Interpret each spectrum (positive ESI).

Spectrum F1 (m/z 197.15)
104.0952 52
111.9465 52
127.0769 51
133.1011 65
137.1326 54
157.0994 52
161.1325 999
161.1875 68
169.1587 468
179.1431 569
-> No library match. No confident formula. Observed at 18.5 min.

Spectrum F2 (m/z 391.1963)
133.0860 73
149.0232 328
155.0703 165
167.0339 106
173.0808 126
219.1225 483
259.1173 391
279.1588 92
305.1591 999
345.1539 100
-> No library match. No confident formula. Small ions: 173.0808 C8H13O4+, 155.0703 C8H11O3+, 133.0860 C6H13O3+. Observed at 15.5 min.

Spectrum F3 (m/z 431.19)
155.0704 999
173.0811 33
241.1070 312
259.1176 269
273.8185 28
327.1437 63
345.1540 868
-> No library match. No confident formula. Small ions: 155.0704 C8H11O3+. Observed at 18.8 min.

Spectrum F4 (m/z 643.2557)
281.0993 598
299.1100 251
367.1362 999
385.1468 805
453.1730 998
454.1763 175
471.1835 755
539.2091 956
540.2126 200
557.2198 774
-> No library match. No confident formula. Observed at 16.6 min.

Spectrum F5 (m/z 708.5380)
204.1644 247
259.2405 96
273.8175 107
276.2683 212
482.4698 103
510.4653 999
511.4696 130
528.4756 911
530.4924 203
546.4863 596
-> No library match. No confident formula. Observed at 32.0 min.

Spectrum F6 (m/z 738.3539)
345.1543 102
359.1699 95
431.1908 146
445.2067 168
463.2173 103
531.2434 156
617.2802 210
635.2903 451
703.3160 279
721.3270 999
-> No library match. No confident formula. Observed at 18.7 min.

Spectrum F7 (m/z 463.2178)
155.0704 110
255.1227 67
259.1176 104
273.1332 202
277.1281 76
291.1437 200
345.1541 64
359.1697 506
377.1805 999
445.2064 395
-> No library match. No confident formula. Small ions: 155.0704 C8H11O3+. Observed at 14.5 min.

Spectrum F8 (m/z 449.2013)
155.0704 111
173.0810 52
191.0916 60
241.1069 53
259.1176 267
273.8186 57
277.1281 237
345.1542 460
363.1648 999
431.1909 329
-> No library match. No confident formula. Small ions: 173.0810 C8H13O4+, 155.0704 C8H11O3+. Observed at 15.0 min.

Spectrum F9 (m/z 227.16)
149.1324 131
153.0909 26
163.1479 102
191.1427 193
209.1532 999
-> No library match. No confident formula. Observed at 13.5 min.

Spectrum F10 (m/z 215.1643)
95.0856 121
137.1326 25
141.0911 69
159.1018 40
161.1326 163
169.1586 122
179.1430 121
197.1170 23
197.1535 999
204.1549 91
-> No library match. No confident formula. Small ions: 169.1586 C11H21O+, 141.0911 C8H13O2+, 95.0856 C7H11+. Observed at 18.5 min.

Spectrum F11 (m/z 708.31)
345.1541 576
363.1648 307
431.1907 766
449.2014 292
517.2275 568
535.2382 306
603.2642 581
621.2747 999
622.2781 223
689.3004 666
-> Ion formula probably C32H51O17+. What was isolated is the M+1 isotope of that ion. Observed at 17.9 min.

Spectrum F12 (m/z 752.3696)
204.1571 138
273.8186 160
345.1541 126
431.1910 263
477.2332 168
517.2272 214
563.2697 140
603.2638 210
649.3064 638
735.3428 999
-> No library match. No confident formula. Observed at 21.4 min.

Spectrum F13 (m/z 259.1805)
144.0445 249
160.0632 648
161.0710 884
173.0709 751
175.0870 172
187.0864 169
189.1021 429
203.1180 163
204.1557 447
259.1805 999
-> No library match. No confident formula. Observed at 19.3 min.

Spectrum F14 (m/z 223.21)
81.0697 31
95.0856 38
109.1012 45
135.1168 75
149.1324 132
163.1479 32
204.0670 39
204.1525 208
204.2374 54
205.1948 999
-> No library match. No confident formula. Observed at 16.1 min.

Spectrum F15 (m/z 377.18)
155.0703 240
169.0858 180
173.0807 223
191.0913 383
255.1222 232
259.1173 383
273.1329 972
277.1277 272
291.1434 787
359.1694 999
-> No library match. No confident formula. Small ions: 173.0807 C8H13O4+, 169.0858 C9H13O3+, 155.0703 C8H11O3+. Observed at 14.5 min.

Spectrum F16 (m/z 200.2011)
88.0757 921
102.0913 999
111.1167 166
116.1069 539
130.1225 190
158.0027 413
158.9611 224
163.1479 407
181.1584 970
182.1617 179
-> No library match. No confident formula. Small ions: 130.1225 C7H16NO+, 116.1069 C6H14NO+, 111.1167 C8H15+, 102.0913 C5H12NO+, 88.0757 C4H10NO+. Observed at 21.6 min.

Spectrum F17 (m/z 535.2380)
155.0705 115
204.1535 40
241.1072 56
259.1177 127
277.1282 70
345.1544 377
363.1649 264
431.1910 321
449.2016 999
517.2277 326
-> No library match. No confident formula. Small ions: 155.0705 C8H11O3+. Observed at 16.6 min.

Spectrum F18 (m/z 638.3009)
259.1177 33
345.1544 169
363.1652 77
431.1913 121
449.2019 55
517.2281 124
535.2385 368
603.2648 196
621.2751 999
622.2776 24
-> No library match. No confident formula. Observed at 16.5 min.

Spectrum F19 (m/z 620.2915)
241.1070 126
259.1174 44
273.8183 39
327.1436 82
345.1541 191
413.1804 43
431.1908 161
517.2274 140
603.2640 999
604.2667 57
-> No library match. No confident formula. Observed at 20.7 min.

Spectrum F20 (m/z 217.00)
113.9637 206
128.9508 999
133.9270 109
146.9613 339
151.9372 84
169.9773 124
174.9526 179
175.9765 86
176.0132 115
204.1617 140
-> Reads as inorganic or metal-containing ion. Observed at 38.4 min.

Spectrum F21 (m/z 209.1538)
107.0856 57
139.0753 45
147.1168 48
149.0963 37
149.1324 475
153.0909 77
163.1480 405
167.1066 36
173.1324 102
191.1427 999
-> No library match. No confident formula. Small ions: 163.1480 C12H19+, 153.0909 C9H13O2+, 149.1324 C11H17+, 107.0856 C8H11+. Observed at 14.3 min.

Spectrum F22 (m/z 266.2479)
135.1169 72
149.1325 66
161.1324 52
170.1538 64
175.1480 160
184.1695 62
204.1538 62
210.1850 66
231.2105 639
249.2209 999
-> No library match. No confident formula. Small ions: 170.1538 C10H20NO+, 149.1325 C11H17+, 135.1169 C10H15+. Observed at 18.0 min.

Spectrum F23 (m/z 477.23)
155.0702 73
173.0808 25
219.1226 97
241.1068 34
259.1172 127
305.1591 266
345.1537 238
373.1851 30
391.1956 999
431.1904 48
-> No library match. No confident formula. Small ions: 155.0702 C8H11O3+. Observed at 17.4 min.

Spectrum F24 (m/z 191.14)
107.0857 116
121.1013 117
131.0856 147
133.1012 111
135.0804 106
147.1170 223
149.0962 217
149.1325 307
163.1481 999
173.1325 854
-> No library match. No confident formula. Small ions: 149.1325 C11H17+, 147.1170 C11H15+, 133.1012 C10H13+, 131.0856 C10H11+, 121.1013 C9H13+. Observed at 14.3 min.

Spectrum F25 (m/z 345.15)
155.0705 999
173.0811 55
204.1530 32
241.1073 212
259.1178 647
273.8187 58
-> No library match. No confident formula. Small ions: 173.0811 C8H13O4+, 155.0705 C8H11O3+. Observed at 15.2 min.

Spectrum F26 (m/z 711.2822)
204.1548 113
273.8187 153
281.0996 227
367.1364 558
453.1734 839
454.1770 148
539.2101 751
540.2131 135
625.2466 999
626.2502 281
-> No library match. No confident formula. Observed at 19.1 min.

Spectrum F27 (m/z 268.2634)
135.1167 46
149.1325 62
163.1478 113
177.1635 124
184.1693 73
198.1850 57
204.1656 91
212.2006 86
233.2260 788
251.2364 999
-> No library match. No confident formula. Observed at 28.6 min.

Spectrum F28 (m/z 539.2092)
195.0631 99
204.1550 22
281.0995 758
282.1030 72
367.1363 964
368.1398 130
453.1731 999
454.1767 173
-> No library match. No confident formula. Observed at 19.6 min.

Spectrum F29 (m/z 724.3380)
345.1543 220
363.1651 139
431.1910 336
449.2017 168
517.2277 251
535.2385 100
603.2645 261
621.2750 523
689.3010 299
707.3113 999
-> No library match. No confident formula. Observed at 17.8 min.

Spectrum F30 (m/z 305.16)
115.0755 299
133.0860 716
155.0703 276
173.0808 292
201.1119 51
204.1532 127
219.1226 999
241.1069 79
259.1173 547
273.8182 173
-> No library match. No confident formula. Small ions: 173.0808 C8H13O4+, 155.0703 C8H11O3+, 133.0860 C6H13O3+, 115.0755 C6H11O2+. Observed at 15.6 min.

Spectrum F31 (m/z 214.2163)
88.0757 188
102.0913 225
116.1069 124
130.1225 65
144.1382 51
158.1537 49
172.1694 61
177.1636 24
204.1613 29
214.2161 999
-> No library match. No confident formula. Small ions: 172.1694 C10H22NO+, 158.1537 C9H20NO+, 144.1382 C8H18NO+, 130.1225 C7H16NO+, 116.1069 C6H14NO+, 102.0913 C5H12NO+, 88.0757 C4H10NO+. Observed at 23.1 min.

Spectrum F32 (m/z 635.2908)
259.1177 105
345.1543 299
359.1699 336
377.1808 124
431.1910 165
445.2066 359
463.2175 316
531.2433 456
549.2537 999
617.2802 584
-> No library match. No confident formula. Observed at 17.5 min.

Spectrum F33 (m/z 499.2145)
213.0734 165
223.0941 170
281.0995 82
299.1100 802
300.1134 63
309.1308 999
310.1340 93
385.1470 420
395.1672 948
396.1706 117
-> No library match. No confident formula. Observed at 17.3 min.

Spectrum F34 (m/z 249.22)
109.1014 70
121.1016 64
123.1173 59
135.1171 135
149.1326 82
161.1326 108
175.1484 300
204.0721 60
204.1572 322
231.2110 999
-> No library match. No confident formula. Small ions: 161.1326 C12H17+, 149.1326 C11H17+, 135.1171 C10H15+, 109.1014 C8H13+. Observed at 18.1 min.

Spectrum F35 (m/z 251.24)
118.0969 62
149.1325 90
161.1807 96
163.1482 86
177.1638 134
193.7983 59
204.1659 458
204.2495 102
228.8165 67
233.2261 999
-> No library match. No confident formula. Observed at 28.6 min.

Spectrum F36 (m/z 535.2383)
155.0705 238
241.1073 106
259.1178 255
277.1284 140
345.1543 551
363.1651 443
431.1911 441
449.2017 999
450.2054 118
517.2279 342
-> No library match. No confident formula. Small ions: 155.0705 C8H11O3+. Observed at 14.9 min.

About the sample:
Organism listed for the study: Bacteria
MS platform: LTQ Orbitrap
Medium: ISP-2 broth with sea salt
Strain: isolate KP124
Method: LTQ Orbitrap positive mode
Material: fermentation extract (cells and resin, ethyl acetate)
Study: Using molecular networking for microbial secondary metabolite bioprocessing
Tags: Actinomycetes, Bacillus
Repository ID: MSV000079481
